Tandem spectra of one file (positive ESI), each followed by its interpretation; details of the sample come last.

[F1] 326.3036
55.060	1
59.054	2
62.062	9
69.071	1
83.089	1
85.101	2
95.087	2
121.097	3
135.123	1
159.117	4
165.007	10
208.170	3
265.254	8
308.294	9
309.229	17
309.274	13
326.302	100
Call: Losses from the precursor: H2O to 308.294. Small ions: 121.097 C4H13N2O2+, 85.101 C6H13+. tR 157 s.

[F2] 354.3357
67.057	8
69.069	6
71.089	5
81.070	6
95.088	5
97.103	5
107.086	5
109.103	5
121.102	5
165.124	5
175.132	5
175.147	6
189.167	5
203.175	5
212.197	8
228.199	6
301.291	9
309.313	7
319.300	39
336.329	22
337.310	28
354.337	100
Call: The ion is C22H44NO2+. A better scan would help confirm this. tR 155 s.

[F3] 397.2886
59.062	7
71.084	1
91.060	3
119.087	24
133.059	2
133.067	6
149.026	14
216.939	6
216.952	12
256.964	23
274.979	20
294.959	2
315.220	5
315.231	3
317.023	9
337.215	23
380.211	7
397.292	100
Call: Tentative composition C21H42NaO5+. Another ion of the same compound would help confirm this. tR 155 s.

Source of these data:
Method: positive ion mode
Run type: pooled QC
Project: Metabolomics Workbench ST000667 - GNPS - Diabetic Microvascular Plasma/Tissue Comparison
